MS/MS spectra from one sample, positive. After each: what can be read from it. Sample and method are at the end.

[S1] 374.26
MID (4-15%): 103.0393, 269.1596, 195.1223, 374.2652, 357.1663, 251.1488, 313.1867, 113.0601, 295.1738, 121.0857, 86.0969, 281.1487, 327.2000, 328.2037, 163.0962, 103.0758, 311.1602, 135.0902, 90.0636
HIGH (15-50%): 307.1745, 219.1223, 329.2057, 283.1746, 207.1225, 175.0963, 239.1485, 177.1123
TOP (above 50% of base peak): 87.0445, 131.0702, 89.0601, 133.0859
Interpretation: Low-mass fragments fit 131.0702 C6H11O3+, 113.0601 C6H9O2+, 103.0393 C4H7O3+, 89.0601 C4H9O2+, 87.0445 C4H7O2+. Formula: undetermined. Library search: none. tR 2.8 min.

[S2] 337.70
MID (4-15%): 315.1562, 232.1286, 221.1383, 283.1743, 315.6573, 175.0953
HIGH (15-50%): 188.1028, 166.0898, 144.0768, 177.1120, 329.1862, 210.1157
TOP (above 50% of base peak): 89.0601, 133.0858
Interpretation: Low-mass fragments fit 89.0601 C4H9O2+. Formula: undetermined. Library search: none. tR 3.4 min.

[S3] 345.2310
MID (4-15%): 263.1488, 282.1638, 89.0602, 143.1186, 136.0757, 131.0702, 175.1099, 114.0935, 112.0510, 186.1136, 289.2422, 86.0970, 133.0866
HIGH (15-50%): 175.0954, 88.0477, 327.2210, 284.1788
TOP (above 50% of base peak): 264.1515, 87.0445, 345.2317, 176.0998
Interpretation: Ion formula probably C14H34NO8+. The selected precursor is its M+1 isotope peak. tR 2.3 min.

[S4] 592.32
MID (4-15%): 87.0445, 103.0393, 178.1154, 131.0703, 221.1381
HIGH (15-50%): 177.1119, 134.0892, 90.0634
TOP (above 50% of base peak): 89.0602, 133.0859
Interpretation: Low-mass fragments fit 131.0703 C6H11O3+, 103.0393 C4H7O3+, 89.0602 C4H9O2+, 87.0445 C4H7O2+. Formula: undetermined. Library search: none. tR 3.4 min.

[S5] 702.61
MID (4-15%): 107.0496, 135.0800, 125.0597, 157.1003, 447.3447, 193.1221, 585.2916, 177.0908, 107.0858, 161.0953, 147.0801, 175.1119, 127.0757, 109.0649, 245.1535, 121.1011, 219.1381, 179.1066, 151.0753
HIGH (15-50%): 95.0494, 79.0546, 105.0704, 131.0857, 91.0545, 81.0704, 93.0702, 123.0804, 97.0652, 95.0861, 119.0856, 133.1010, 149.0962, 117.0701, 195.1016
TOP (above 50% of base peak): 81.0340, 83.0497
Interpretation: Low-mass fragments fit 105.0704 C8H9+, 95.0494 C6H7O+, 83.0497 C5H7O+, 81.0340 C5H5O+, 79.0546 C6H7+. Formula: undetermined. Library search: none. tR 3.4 min.

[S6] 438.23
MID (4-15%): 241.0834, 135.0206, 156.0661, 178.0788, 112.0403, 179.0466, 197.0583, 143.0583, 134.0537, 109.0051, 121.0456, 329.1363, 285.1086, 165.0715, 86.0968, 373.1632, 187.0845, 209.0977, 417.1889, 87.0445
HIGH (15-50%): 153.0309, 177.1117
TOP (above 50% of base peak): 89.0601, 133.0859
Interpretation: Low-mass fragments fit 156.0661 C7H10NO3+, 89.0601 C4H9O2+, 86.0968 C5H12N+. Formula: undetermined. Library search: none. tR 3.3 min.

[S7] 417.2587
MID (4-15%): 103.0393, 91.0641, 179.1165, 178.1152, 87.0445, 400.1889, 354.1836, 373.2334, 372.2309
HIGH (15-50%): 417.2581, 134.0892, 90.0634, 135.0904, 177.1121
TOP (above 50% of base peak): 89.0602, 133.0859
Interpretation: Low-mass fragments fit 103.0393 C4H7O3+, 89.0602 C4H9O2+, 87.0445 C4H7O2+. Formula: undetermined. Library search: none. tR 3.0 min.

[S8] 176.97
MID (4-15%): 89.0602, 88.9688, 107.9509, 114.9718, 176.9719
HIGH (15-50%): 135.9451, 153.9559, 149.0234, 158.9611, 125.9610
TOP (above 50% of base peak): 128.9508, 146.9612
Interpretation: Reads as inorganic or metal-containing ion. Estimated probability 0.80. tR 2.3 min.

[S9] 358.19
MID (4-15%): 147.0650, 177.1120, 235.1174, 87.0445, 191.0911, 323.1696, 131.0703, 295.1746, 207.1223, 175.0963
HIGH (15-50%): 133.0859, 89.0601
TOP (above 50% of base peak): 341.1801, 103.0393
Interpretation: Low-mass fragments fit 131.0703 C6H11O3+, 103.0393 C4H7O3+, 89.0601 C4H9O2+, 87.0445 C4H7O2+. Formula: undetermined. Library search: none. tR 2.7 min.

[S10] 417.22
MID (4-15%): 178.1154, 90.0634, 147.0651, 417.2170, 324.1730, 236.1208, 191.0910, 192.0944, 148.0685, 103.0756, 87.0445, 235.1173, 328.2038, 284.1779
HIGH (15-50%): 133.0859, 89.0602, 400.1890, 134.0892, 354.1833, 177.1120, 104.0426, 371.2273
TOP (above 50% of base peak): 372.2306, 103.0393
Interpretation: Low-mass fragments fit 103.0756 C5H11O2+, 103.0393 C4H7O3+, 89.0602 C4H9O2+, 87.0445 C4H7O2+. Formula: undetermined. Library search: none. tR 3.0 min.

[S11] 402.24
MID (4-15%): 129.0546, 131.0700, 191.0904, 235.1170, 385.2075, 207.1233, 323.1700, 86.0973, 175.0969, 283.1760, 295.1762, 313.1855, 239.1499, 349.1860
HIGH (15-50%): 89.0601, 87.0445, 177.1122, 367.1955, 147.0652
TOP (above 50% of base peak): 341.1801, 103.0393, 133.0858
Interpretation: Low-mass fragments fit 147.0652 C6H11O4+, 129.0546 C6H9O3+, 103.0393 C4H7O3+, 89.0601 C4H9O2+, 87.0445 C4H7O2+. Formula: undetermined. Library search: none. tR 2.8 min.

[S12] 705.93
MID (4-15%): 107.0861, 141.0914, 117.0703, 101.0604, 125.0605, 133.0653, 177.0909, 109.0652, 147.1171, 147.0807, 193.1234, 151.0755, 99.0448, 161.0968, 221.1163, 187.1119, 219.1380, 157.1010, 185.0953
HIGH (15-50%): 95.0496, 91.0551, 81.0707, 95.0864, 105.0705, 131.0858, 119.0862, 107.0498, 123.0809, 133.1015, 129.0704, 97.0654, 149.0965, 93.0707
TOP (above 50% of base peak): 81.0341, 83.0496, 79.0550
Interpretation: Low-mass fragments fit 131.0858 C10H11+, 105.0705 C8H9+, 95.0496 C6H7O+, 83.0496 C5H7O+, 81.0341 C5H5O+. Formula: undetermined. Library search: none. tR 3.4 min.

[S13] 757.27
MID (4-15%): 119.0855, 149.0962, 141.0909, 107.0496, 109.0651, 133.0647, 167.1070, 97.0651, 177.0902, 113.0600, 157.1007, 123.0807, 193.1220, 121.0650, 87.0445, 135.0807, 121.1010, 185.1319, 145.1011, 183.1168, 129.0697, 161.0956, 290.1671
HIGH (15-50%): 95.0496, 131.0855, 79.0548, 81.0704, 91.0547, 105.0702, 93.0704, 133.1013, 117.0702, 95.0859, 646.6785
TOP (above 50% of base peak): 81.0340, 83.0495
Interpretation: Low-mass fragments fit 131.0855 C10H11+, 95.0496 C6H7O+, 83.0495 C5H7O+, 81.0340 C5H5O+, 79.0548 C6H7+. Formula: undetermined. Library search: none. tR 3.5 min.

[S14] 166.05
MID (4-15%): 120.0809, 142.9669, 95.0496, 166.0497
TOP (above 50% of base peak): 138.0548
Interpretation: Low-mass fragments fit 138.0548 C7H8NO2+, 95.0496 C6H7O+. Formula: undetermined. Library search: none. tR 2.3 min.

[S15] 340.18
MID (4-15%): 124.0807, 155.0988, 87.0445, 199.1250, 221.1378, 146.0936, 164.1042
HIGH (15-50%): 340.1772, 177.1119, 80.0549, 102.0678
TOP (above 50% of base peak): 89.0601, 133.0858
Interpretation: Low-mass fragments fit 89.0601 C4H9O2+, 87.0445 C4H7O2+. Formula: undetermined. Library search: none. tR 3.5 min.

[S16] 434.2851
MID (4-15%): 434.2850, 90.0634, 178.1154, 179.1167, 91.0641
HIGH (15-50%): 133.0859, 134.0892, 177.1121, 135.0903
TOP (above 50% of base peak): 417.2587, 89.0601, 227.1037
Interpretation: Low-mass fragments fit 89.0601 C4H9O2+. Formula: undetermined. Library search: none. tR 3.0 min.

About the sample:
Organism: Homo sapiens
Mass spectrometer: Q Exactive
Material: feces
Method: Q Exactive
Data set: AMG SeedGrant
